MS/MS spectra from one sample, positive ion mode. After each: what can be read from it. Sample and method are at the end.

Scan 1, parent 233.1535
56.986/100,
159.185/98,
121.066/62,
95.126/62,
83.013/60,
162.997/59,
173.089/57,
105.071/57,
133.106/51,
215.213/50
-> Tentative composition C15H21O2+. Retention time: 10.3 min.

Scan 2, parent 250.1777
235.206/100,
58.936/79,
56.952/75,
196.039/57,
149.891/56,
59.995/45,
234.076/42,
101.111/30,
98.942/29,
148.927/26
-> Tentative composition C13H25NNaO2+. Another ion of the same compound would help confirm this. Much of the strong signal is not assigned to this ion. Retention time: 10.3 min.

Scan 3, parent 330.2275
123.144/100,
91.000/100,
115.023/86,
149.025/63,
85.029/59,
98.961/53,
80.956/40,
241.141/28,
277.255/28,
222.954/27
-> Tentative composition C17H32NO5+. Much of the strong signal is not assigned to this ion. Retention time: 10.3 min.

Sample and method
Source: Homo sapiens
Instrument: Orbitrap Eclipse
Preparation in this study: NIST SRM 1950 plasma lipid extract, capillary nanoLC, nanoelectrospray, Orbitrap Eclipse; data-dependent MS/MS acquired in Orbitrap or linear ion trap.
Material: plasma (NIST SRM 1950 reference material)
Method: MS/MS in quadrupole linear ion trap
Data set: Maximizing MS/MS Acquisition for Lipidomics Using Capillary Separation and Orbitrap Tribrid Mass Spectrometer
Tags: lipidomics, nanoLC, tribrid instrument
Accession: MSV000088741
